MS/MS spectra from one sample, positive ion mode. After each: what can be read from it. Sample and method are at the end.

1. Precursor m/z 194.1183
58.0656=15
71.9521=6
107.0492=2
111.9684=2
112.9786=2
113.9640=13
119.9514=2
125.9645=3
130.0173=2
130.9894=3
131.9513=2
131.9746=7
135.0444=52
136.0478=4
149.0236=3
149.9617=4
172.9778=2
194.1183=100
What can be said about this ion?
Likely formula C11H15NO2 ([M+H]+, ion C11H16NO2+). This scan alone may not settle the call. Confidence 0.73. Retention 4.4 min.
Fragment ions: 58.0656 C3H8N+ | 135.0444 C8H7O2+ loss of C3H9N | 194.1183 C11H16NO2+ (precursor)

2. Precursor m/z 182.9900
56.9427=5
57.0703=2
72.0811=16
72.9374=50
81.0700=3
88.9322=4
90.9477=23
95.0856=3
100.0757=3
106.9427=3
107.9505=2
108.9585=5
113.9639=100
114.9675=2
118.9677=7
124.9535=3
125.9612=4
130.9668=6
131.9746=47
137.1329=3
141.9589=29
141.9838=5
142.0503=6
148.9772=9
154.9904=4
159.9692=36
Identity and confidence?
Likely inorganic or metal-containing ion. Confidence 0.80. Retention 4.3 min.

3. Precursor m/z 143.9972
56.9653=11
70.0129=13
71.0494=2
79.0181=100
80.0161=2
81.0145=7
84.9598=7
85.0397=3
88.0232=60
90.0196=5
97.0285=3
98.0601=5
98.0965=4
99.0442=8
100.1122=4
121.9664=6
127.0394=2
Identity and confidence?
By mass alone: 79.0181 C5H3O+. Retention 4.4 min.

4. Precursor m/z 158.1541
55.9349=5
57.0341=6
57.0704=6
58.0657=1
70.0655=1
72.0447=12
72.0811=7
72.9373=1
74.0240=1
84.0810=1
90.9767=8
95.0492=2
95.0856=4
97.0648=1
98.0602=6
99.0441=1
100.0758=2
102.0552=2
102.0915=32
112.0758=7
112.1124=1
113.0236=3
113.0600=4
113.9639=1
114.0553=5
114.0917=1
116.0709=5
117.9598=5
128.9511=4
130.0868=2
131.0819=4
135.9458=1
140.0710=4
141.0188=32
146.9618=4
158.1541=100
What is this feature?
Likely formula C9H19NO ([M+H]+, ion C9H20NO+). Retention 4.3 min.

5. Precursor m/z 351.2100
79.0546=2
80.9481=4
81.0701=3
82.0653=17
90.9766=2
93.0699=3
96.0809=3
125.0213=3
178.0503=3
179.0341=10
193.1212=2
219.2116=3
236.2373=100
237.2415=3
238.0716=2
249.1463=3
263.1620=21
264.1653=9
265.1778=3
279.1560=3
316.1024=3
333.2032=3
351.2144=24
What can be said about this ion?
Ranked ion formulas (unconfirmed): C19H31N2O2S+, score 0.81. Top candidate: [M+H]+ of C19H30N2O2S. If C19H31N2O2S+: main product ions: 236.2373 C16H30N+, 82.0653 C5H8N+. Retention 4.3 min.

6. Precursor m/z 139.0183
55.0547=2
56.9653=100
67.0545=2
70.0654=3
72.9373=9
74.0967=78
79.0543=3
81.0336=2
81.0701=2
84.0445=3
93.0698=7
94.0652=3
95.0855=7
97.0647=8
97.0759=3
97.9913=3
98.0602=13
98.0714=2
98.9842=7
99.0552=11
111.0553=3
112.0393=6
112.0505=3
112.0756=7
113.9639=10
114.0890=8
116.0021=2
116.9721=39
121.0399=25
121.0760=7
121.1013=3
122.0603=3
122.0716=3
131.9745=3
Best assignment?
Unassigned. Retention 4.3 min.

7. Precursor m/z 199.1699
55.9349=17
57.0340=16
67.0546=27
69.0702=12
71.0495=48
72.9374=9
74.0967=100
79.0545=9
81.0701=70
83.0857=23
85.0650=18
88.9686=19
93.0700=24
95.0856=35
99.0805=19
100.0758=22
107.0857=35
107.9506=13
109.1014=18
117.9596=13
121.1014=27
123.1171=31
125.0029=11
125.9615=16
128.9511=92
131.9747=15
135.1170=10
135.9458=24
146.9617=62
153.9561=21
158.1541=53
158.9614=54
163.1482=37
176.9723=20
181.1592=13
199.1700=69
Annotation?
Ion formula C12H23O2+; adduct and structure open. Retention 4.3 min.

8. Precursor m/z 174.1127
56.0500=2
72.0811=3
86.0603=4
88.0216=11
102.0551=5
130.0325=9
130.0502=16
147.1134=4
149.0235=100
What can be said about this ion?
Likely formula C8H15NO3 ([M+H]+, ion C8H16NO3+). Much of the strong signal is not assigned to this ion. Retention 4.4 min.

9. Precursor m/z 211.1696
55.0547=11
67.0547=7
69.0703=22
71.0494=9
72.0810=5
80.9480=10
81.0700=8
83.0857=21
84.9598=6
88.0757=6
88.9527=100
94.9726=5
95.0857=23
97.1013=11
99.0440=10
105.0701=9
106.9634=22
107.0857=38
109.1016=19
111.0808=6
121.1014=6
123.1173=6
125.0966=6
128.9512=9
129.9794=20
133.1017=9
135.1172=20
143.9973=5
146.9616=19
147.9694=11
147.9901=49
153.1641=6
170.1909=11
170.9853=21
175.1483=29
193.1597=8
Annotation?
Ion formula C13H23O2+; adduct and structure open. Much of the strong signal is not assigned to this ion. Retention 4.4 min.

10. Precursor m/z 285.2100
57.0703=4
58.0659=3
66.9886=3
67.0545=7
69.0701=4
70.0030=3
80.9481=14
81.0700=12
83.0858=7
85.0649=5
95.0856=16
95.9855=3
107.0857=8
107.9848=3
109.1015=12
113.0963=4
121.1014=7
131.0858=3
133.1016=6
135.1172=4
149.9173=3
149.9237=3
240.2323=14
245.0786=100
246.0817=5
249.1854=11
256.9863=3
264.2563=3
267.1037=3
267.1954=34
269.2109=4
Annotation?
By mass alone: 121.1014 C9H13+, 109.1015 C8H13+, 107.0857 C8H11+, 95.0856 C7H11+, 83.0858 C6H11+, 81.0700 C6H9+, 67.0545 C5H7+. Retention 4.3 min.

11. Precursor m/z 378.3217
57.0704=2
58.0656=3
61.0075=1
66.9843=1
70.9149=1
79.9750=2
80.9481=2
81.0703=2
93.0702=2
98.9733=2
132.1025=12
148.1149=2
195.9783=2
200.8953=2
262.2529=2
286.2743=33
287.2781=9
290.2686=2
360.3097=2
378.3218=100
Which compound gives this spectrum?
Best ion formula, uncertain: C20H44NO5+. Confidence 0.79. Retention 4.4 min.
Fragment ions: 57.0704 C4H9+ | 58.0656 C3H8N+ | 81.0703 C6H9+ | 93.0702 C7H9+ | 132.1025 C6H14NO2+ | 262.2529 C18H32N+ | 286.2743 C17H36NO2+ loss of C3H8O3 | 290.2686 C16H36NO3+ loss of C4H8O2 | 378.3218 C20H44NO5+ (precursor)

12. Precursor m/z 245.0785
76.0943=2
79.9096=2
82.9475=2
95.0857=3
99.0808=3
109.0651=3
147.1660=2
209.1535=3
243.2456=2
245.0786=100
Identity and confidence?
Best ion formula, uncertain: C12H14NaO4+. This scan alone may not settle the call. Retention 4.3 min.

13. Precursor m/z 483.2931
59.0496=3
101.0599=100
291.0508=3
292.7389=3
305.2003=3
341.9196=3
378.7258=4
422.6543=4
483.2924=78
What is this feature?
By mass alone: 101.0599 C5H9O2+. Ranked ion formulas (unconfirmed): C24H44NaO8+, score 0.14. Retention 4.3 min.

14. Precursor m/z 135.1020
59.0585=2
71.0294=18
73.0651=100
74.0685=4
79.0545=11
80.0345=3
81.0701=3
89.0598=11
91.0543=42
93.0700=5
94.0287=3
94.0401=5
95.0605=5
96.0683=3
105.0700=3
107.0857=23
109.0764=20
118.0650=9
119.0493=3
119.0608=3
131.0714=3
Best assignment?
Ion formula C6H15O3+; adduct and structure open. This scan alone may not settle the call. Retention 4.4 min.

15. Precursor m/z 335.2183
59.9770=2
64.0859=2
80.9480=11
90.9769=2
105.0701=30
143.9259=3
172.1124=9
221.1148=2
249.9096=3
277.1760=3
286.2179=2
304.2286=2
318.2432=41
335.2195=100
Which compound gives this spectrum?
By mass alone: 105.0701 C8H9+. Retention 4.2 min.

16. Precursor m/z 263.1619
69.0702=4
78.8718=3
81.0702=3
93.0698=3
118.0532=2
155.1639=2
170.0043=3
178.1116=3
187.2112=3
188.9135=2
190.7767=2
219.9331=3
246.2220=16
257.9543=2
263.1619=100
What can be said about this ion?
Ion formula C14H24NaO3+; adduct and structure open. This ion alone may not settle the call. Retention 4.4 min.

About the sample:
Species: Mus musculus
Instrument: Q Exactive
Material: blood plasma
Time: 10 weeks
Study: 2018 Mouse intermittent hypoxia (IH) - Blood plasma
Keywords: intermittent hypoxia, Blood plasma
